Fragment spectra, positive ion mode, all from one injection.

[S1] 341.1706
strong (>30%): 341.1707 [C16H25N2O6+ (precursor)] 282.0965 [C13H16NO6+] 180.0652 [C9H10NO3+] 164.0705 [C9H10NO2+] 136.0756 [C8H10NO+] 85.0284 [C4H5O2+]
medium (5-30%): 264.0862 [C13H14NO5+] 238.1071 [C12H16NO4+] 165.0740 162.0549 [C9H8NO2+] 144.1017 [C7H14NO2+] 141.0181 [C6H5O4+] 60.0812 [C3H10N+]
weak (<5%): 166.0871 [C9H12NO2+] 137.0790 113.0232 [C5H5O3+] 87.0441 73.0286
Interpretation: Tentative composition C16H25N2O6+. Observed at 2.4 min.

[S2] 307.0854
strong (>30%): 307.0850 [C13H15N4O3S+ (precursor)] 204.0436 [C6H10N3O3S+] 124.0868 [C6H10N3+ (piece *Nc1nc(C)cc(C)n1)]
medium (5-30%): 241.1081 [C13H13N4O+] 184.0061 [C7H6NO3S+ (piece *S(=O)(=O)c1ccc(NC=O)cc1)] 148.0503 [C7H6N3O+] 136.0392 [C7H6NO2+] 123.0790 [C6H9N3+•] 120.0442 [C7H6NO+ (piece *c1ccc(NC=O)cc1)] 93.0334 [C6H5O+]
weak (<5%): 213.1130 [C12H13N4+] 199.0206 138.0547 [C7H8NO2+] 122.0710 [C6H8N3+ (piece *Nc1nc(C)cc(C)n1)] 122.0269 [C3H8NO2S+] 108.0442 [C6H6NO+] 95.0490 [C6H7O+] 65.0388 [C5H5+]
Interpretation: [M+H]+ of C13H14N4O3S, probably Cc1cc(C)nc(NS(=O)(=O)c2ccc(NC=O)cc2)n1. Likely class: Benzene and substituted derivatives. Observed at 2.4 min.
Ranked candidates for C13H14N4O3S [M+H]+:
  Cc1cc(C)nc(NS(=O)(=O)c2ccc(NC=O)cc2)n1, p=0.73
  something else, p=0.27

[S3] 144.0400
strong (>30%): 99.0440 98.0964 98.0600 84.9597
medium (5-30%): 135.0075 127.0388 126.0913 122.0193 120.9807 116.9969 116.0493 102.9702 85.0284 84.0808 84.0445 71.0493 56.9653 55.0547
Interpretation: Small ions: 99.0440 C5H7O2+, 85.0284 C4H5O2+, 71.0493 C4H7O+. Observed at 2.4 min.

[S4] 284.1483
strong (>30%): 141.0545 [C7H9O3+] 85.0284 [C4H5O2+] 61.0400
medium (5-30%): 284.1487 [C14H22NO5+ (precursor)] 225.0753 [C11H13O5+] 178.0866 [C10H12NO2+] 144.0439 [C9H6NO+] 130.0498 [C5H8NO3+] 123.0441 [C7H7O2+] 122.0600 [C7H8NO+]
weak (<5%): 267.0983 206.0839 194.0265 89.0596 [C4H9O2+] 86.0966 [C5H12N+] 84.0809 [C5H10N+] 84.0444 60.0813 [C3H10N+]
Interpretation: Tentative composition C14H22NO5+. The call may need more than this one scan. Observed at 2.4 min.

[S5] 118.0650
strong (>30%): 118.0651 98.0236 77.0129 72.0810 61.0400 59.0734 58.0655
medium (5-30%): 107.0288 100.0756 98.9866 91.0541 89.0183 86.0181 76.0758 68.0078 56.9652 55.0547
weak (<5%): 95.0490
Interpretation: Tentative composition C8H8N+. Observed at 2.4 min.

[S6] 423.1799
strong (>30%): 405.1685 [C17H29N2O7S+] 293.1158 [C11H21N2O5S+] 145.0494 [C6H9O4+] 86.0601 [C4H8NO+]
medium (5-30%): 257.0949 [C11H17N2O3S+] 211.1328 [C12H19O3+] 205.0529 [C8H13O4S+] 198.0761 [C9H12NO4+] 193.1221 [C12H17O2+] 187.0963 [C9H15O4+] 175.1117 [C12H15O+] 169.0858 [C9H13O3+] 151.0754 [C9H11O2+] 133.1010 [C10H13+] 123.0804 [C8H11O+] 115.0865 [C5H11N2O+] 85.0284 [C4H5O2+] 61.0400
Interpretation: Tentatively CC(C)(CO)C(O)C(=O)NCCC(=O)NCCSC(=O)CC(O)CCC(=O)O (C17H30N2O8S, [M+H]+). Observed at 2.4 min.
Ranked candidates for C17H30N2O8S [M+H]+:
  CC(C)(CO)C(O)C(=O)NCCC(=O)NCCSC(=O)CC(O)CCC(=O)O, p=0.64
  something else, p=0.36

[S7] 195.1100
strong (>30%): 195.1125 [C10H15N2O2+ (precursor)] 177.1022 [C10H13N2O+] 149.1073 [C9H13N2+] 121.0283 [C7H5O2+]
medium (5-30%): 177.0544 135.1168 135.0440 [C8H7O2+] 123.0916 [C7H11N2+] 120.0444 [C7H6NO+] 105.0335 [C7H5O+] 93.0697 [C7H9+] 89.0597 70.0654 [C4H8N+]
weak (<5%): 150.1114 136.0756 [C8H10NO+] 135.0078 107.0853 58.0656 [C3H8N+]
Interpretation: Likely formula C10H14N2O2 ([M+H]+, ion C10H15N2O2+). Observed at 2.4 min.

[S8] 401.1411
strong (>30%): 225.1097 [C10H18NaO4+]
medium (5-30%): 401.1411 [C16H26NaO10+ (precursor)] 207.1377 [C13H19O2+] 133.0859 [C6H13O3+] 103.0389 [C4H7O3+] 99.0440 [C5H7O2+] 89.0597 [C4H9O2+]
weak (<5%): 226.1126 225.1475 [C13H21O3+] 189.1272 [C13H17O+] 149.0961 137.0958 [C9H13O+] 131.0697 119.0853 114.0661 95.0856 87.0440 [C4H7O2+]
Interpretation: Tentative composition C16H26NaO10+. Observed at 2.4 min.

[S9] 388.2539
strong (>30%): 133.0859 [C6H13O3+ (piece *CCOCCOCCO)] 89.0597 [C4H9O2+ (piece *CCOCCO)]
medium (5-30%): 371.2277 [C16H35O9+] 213.1459 177.1122 [C8H17O4+ (piece *CCOCCOCCOCCO)] 177.0544 [C10H9O3+]
weak (<5%): 283.1739 195.0648 134.0890 107.0702 90.0630 87.0440 [C4H7O2+]
Interpretation: [M+NH4]+ of C16H34O9, probably Octaethylene glycol, OCCOCCOCCOCCOCCOCCOCCOCCO. Observed at 2.4 min.
Ranked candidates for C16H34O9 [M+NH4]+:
  Octaethylene glycol, OCCOCCOCCOCCOCCOCCOCCOCCO, p=0.89
  something else, p=0.11

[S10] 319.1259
strong (>30%): 319.1261 [C14H20N2NaO5+ (precursor)] 301.1152 [C14H18N2NaO4+]
medium (5-30%): 257.1257 [C13H18N2NaO2+] 232.0941 [C11H15NNaO3+] 231.1102 [C11H16N2NaO2+] 94.0321 85.0285 [C4H5O2+] 77.0057
weak (<5%): 302.1190 277.1163 [C12H18N2NaO4+] 215.1153 [C11H16N2NaO+] 213.0994 [C11H14N2NaO+] 175.0966 [C8H15O4+] 163.0750 [C10H11O2+] 156.9779 144.0444 [C9H6NO+] 83.0856 [C6H11+] 60.0811 [C3H10N+]
Interpretation: Likely formula C14H20N2O5 ([M+Na]+, ion C14H20N2NaO5+). Observed at 2.4 min.
Ranked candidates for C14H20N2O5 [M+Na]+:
  CC(=O)NC(CCCCn1c(C=O)ccc1CO)C(=O)O (in silico), p=0.13
  CC=CC1CC(C(=O)O)N2C(=O)CC(O)C(NC(C)=O)C12, p=0.10
  something else, p=0.77

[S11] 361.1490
strong (>30%): 167.1066 [C10H15O2+] 149.0961 [C10H13O+] 121.1011 [C9H13+] 107.0855 [C8H11+] 93.0699 [C7H9+]
medium (5-30%): 201.1237 185.1170 [C10H17O3+] 132.0112 131.0856 [C10H11+] 125.0595 [C7H9O2+] 105.0698 [C8H9+] 97.0648 [C6H9O+] 85.0284 [C4H5O2+] 81.0700 [C6H9+] 79.0543 [C6H7+] 71.0494 [C4H7O+] 70.0654 57.0339 [C3H5O+]
Interpretation: Tentative composition C16H25O9+. Observed at 2.4 min.

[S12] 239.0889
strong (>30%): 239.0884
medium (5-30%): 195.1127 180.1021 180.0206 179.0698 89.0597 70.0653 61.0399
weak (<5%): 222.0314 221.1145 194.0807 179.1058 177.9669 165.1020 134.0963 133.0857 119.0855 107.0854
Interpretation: Small ions: 134.0963 C9H12N+, 107.0854 C8H11+, 89.0597 C4H9O2+, 70.0653 C4H8N+. Observed at 2.4 min.

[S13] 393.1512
strong (>30%): 300.1081 [C14H14N5O3+] 216.0879 [C10H10N5O+]
medium (5-30%): 393.1525 [C16H21N6O6+ (precursor)] 361.1245 [C15H17N6O5+] 301.1126 246.0978 240.0878 230.1036 [C11H12N5O+] 217.0909 204.0879 [C9H10N5O+] 199.0964 [C10H15O4+] 181.0856 [C10H13O3+] 174.0545 [C10H8NO2+] 153.0909 [C9H13O2+] 149.0741 149.0232 [C8H5O3+] 135.0802 [C9H11O+] 130.0651 [C9H8N+]
Interpretation: Tentatively COC(=O)NC(C(=O)OC)C(O)Cc1c(C)nc2n(C)c3nc[nH]c3c(=O)n12 (C16H20N6O6, [M+H]+). This scan alone may not settle the call. Observed at 2.5 min.
Ranked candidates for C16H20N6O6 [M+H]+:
  COC(=O)NC(C(=O)OC)C(O)Cc1c(C)nc2n(C)c3nc[nH]c3c(=O)n12, p=0.61
  something else, p=0.39

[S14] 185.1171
strong (>30%): 167.1066 [C10H15O2+] 149.0961 [C10H13O+] 126.0912 121.1011 [C9H13+] 107.0854 [C8H11+] 97.0648 [C6H9O+] 93.0698 [C7H9+] 79.0543 [C6H7+] 71.0494 [C4H7O+] 57.0339 [C3H5O+]
medium (5-30%): 139.1116 [C9H15O+] 131.0854 [C10H11+] 125.1073 105.0698 [C8H9+] 95.0491 [C6H7O+] 85.0284 [C4H5O2+] 84.9597 81.0700 [C6H9+]
Interpretation: Likely formula C10H16O3 ([M+H]+, ion C10H17O3+). Observed at 2.5 min.

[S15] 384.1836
strong (>30%): 384.1838 [C19H30NO5S+ (precursor)] 286.2160 [C19H28NO+] 199.1480 [C15H19+]
medium (5-30%): 304.2261 [C19H30NO2+] 269.1885 268.2056 251.1792 225.1636 [C17H21+] 213.1637 [C16H21+] 197.1323 [C15H17+] 195.1167 [C15H15+] 173.1535 [C10H21O2+] 157.1012 [C12H13+] 137.1323 [C10H17+] 103.0389 [C4H7O3+] 89.0596 81.0700 [C6H9+] 72.0446 [C3H6NO+]
Interpretation: Likely formula C19H29NO5S ([M+H]+, ion C19H30NO5S+). Likely class: Steroids and steroid derivatives. Observed at 2.5 min.

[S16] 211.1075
strong (>30%): 211.1077 [C10H15N2O3+ (precursor)] 70.0654 [C4H8N+]
medium (5-30%): 114.0549 [C5H8NO2+] 98.0600 [C5H8NO+] 86.0600 [C4H8NO+]
weak (<5%): 193.1215 183.1488 175.1117 168.9456 148.1116 147.1167 133.1009 125.0960 [C8H13O+] 119.0852 [C9H11+] 114.0914 [C6H12NO+] 105.0699 [C8H9+] 95.0492 [C6H7O+] 84.0808 [C5H10N+]
Interpretation: Likely formula C10H14N2O3 ([M+H]+, ion C10H15N2O3+). Likely class: Carboxylic acids and derivatives. Observed at 2.5 min.
Ranked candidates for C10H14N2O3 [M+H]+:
  Cyclic-Pro-hyp, O=C1C2CC(O)CN2C(=O)C2CCCN12, p=0.38
  something else, p=0.62

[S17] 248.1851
strong (>30%): 188.0376 167.1068 [C10H15O2+] 160.0870 157.0857 149.0960 [C10H13O+] 146.0602 146.0268 142.0321 133.1012 [C10H13+] 107.0856 [C8H11+] 100.0215 93.0699 [C7H9+] 91.0542 [C7H7+] 83.0857 [C6H11+] 81.0700 [C6H9+] 61.0401
medium (5-30%): 190.0498 79.0544 [C6H7+]
Interpretation: Likely formula C12H25NO4 ([M+H]+, ion C12H26NO4+). This scan alone may not settle the call. Observed at 2.5 min.

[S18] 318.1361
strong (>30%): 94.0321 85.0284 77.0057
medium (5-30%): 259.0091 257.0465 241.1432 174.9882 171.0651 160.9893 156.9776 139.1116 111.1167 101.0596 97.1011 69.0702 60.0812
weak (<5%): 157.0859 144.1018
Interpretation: Small ions: 111.1167 C8H15+, 97.1011 C7H13+, 85.0284 C4H5O2+, 69.0702 C5H9+, 60.0812 C3H10N+. Ranked ion formulas (unconfirmed): C14H24NO5S+ (score 0.48, explains 78%). Observed at 2.5 min.

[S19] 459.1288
strong (>30%): 327.0865 [C11H15N6O4S+ (piece *n1cnc2c(NC(=O)NC(C(=O)O)C(C)O)nc(SC)nc21)] 208.0287 [C7H6N5OS+] 182.0494 [C6H8N5S+]
weak (<5%): 328.0888 209.0316 120.0655
Interpretation: [M+H]+ of C16H22N6O8S, probably CSc1nc(NC(=O)NC(C(=O)O)C(C)O)c2ncn(C3OC(CO)C(O)C3O)c2n1. Likely class: Purine nucleosides. Observed at 2.5 min.
Ranked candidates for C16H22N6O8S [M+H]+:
  CSc1nc(NC(=O)NC(C(=O)O)C(C)O)c2ncn(C3OC(CO)C(O)C3O)c2n1, p=0.74
  something else, p=0.26

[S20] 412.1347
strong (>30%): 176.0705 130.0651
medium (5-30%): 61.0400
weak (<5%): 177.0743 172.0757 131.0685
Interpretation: Ranked ion formulas (unconfirmed): C17H22N3O9+ (score 0.84, explains 100%); C18H26N3O4S2+ (score 0.15, explains 100%). If right, neutral C17H21N3O9, [M+H]+. Assuming C17H22N3O9+: peaks explained: 176.0705 C10H10NO2+, 130.0651 C9H8N+. Observed at 2.5 min.

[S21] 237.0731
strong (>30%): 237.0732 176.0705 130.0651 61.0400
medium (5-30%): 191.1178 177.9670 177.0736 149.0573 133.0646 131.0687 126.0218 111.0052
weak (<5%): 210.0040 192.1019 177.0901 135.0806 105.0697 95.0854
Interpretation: Tentative composition C10H14NaO5+. Some main peaks are unassigned, so the spectrum may be mixed. Observed at 2.5 min.

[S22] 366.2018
strong (>30%): 253.1180 [C12H17N2O4+] 201.1233 [C9H17N2O3+] 173.1286 [C8H17N2O2+] 166.0862 [C9H12NO2+] 137.1324 [C10H17+] 120.0807 [C8H10N+] 86.0964 [C5H12N+]
medium (5-30%): 235.1104 207.1127 [C11H15N2O2+] 169.1337 [C9H17N2O+] 155.1065 [C9H15O2+] 153.1274 [C10H17O+] 125.1072 [C7H13N2+] 109.1011 [C8H13+] 100.0756 [C5H10NO+] 95.0856 [C7H11+] 81.0700 [C6H9+] 60.0448 [C2H6NO+]
Interpretation: Tentatively Leu-Ser-Phe, CC(C)CC(N)C(=O)NC(CO)C(=O)NC(Cc1ccccc1)C(=O)O or a related isomer (C18H27N3O5, [M+H]+). Likely class: Polypeptides. Observed at 2.5 min.

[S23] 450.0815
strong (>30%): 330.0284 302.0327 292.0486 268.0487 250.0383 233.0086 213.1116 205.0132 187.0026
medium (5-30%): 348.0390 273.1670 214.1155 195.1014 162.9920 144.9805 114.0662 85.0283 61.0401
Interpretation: Small ions: 114.0662 C4H8N3O+, 85.0283 C4H5O2+. Observed at 2.6 min.

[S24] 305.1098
strong (>30%): 305.1100 [C13H18N2NaO5+ (precursor)]
medium (5-30%): 288.0836 [C13H15NNaO5+] 260.0885 [C12H15NNaO4+] 152.0318 [C5H7NNaO3+] 151.0479 [C5H8N2NaO2+] 123.0528 [C4H8N2NaO+] 85.0285 [C4H5O2+]
weak (<5%): 289.0868 251.1269 233.1173 209.1168 [C12H17O3+] 191.1066 [C12H15O2+] 177.0521 [C8H10NaO3+] 169.0583 [C5H10N2NaO3+] 145.0493 [C6H9O4+] 114.0660 74.0602 [C3H8NO+] 60.0812 [C3H10N+]
Interpretation: Likely formula C13H18N2O5 ([M+Na]+, ion C13H18N2NaO5+). Observed at 2.6 min.

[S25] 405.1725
strong (>30%): 229.1409 [C10H22NaO4+]
medium (5-30%): 405.1725 [C16H30NaO10+ (precursor)] 213.1119 [C11H17O4+]
weak (<5%): 230.1440 228.0847 195.1014 151.1118 149.0960
Interpretation: Tentative composition C16H30NaO10+. Observed at 2.6 min.

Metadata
Source: Homo sapiens
Mass spectrometer: Q Exactive
Preparation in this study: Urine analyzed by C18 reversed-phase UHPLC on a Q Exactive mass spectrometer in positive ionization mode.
Sample: clinical group: healthy; material: urine; method: C18 RP-UHPLC positive mode, Q Exactive
Title: SEED Grants - - Urine
